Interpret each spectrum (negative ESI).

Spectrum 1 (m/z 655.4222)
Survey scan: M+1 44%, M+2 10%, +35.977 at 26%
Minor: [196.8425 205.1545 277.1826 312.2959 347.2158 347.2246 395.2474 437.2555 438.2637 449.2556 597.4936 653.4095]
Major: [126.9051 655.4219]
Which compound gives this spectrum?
Best ion formula, uncertain: C39H59O8-. A better scan would help confirm this. It comes off at 549 s.

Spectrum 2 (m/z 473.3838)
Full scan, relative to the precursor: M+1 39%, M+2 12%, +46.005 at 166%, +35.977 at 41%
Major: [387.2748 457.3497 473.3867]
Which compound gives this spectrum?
Best ion formula, uncertain: C27H53O6-. This ion alone may not settle the call. It comes off at 555 s.

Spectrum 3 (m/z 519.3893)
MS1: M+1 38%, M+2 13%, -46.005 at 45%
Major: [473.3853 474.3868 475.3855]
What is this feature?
The ion is C28H55O8-. A better scan would help confirm this. Confidence 0.92. It comes off at 576 s.

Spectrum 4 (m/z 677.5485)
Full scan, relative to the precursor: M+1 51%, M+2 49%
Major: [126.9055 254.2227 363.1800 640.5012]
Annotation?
Reads as inorganic or metal-containing ion. A better scan would help confirm this. Confidence 0.78. It comes off at 591 s.

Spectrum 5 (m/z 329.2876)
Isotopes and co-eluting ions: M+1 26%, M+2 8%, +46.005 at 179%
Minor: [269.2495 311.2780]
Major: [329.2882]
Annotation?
Best ion formula, uncertain: C20H41OS-. A better scan would help confirm this. Confidence 0.70. It comes off at 587 s.

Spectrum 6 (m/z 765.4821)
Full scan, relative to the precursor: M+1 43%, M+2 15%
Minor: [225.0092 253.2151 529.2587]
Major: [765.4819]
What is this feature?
The ion is C39H73O12S-. A better scan would help confirm this. It comes off at 576 s.

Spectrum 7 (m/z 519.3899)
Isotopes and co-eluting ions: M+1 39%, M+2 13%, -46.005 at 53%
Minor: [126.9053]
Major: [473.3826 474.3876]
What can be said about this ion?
The ion is C28H55O8-. A better scan would help confirm this. It comes off at 574 s.

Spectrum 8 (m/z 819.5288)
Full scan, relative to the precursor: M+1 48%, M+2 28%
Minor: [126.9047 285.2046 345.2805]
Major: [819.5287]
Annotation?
Best ion formula, uncertain: C43H79O12S-. A better scan would help confirm this. It comes off at 601 s.

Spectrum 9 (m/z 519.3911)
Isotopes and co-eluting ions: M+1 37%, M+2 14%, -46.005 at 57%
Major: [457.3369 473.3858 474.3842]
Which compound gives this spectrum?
The ion is C28H55O8-. A better scan would help confirm this. Confidence 0.95. It comes off at 563 s.

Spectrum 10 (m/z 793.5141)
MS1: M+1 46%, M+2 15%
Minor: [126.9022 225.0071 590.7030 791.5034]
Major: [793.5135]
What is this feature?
Best ion formula, uncertain: C41H77O12S-. A better scan would help confirm this. It comes off at 600 s.

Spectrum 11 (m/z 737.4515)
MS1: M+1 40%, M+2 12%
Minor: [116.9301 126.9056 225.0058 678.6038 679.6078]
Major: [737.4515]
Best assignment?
Best ion formula, uncertain: C37H69O12S-. A better scan would help confirm this. It comes off at 555 s.

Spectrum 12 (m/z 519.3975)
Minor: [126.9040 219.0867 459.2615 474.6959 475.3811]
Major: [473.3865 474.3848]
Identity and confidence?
Best ion formula, uncertain: C34H51N2O2-. A better scan would help confirm this. It comes off at 595 s.

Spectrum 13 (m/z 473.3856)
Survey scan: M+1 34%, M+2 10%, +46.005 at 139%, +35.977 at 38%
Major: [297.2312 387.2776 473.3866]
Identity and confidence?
Best ion formula, uncertain: C27H53O6-. This ion alone may not settle the call. It comes off at 552 s.

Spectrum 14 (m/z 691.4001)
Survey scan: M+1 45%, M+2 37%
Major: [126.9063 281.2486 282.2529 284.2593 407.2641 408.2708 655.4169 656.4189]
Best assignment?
Best ion formula, uncertain: C39H60ClO8-. This ion alone may not settle the call. It comes off at 550 s.

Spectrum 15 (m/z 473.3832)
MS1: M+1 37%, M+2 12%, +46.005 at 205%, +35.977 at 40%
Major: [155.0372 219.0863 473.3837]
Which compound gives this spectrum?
Best ion formula, uncertain: C27H53O6-. This ion alone may not settle the call. It comes off at 586 s.

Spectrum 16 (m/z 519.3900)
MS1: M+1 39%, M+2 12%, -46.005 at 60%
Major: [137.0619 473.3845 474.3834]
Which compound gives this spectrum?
The ion is C28H55O8-. Confidence 0.92. It comes off at 555 s.

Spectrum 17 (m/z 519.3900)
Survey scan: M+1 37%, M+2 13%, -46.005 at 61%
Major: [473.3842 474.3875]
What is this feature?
Best ion formula, uncertain: C28H55O8-. Confidence 0.72. It comes off at 557 s.

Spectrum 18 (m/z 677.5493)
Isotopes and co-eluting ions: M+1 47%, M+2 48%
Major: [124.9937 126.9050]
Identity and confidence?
Reads as inorganic or metal-containing ion. A better scan would help confirm this. Confidence 0.78. It comes off at 587 s.

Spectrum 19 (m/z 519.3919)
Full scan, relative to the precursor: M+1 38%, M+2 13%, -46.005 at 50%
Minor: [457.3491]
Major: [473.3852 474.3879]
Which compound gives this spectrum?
Best ion formula, uncertain: C28H55O8-. Confidence 0.72. It comes off at 572 s.

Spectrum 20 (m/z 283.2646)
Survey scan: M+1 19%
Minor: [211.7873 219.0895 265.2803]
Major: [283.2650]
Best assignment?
Best ion formula, uncertain: C18H35O2-. It comes off at 594 s.

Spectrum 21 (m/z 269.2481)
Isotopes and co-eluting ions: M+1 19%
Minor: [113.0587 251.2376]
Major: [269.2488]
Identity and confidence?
The ion is C17H33O2-. A better scan would help confirm this. Confidence 0.93. It comes off at 565 s.
Chance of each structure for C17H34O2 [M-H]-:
- Isopropyl myristate, CCCCCCCCCCCCCC(=O)OC(C)C: 0.26
- none of these: 0.74

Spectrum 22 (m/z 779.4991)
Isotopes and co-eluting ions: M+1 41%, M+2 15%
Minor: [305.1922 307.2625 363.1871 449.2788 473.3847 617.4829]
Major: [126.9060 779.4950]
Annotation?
Best ion formula, uncertain: C40H75O12S-. A better scan would help confirm this. It comes off at 589 s.

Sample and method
Species: Asparagopsis taxiformis
MS platform: Bruker timsTOF
Sample metadata: sampling year: 2022; time: Spring; extract: crude extract; material: gametophyte thalli; chromatography: Reversed phase; Phenomenex Kinetex C18 (50 x 2.1mm,1.7um); month: 4
Dataset: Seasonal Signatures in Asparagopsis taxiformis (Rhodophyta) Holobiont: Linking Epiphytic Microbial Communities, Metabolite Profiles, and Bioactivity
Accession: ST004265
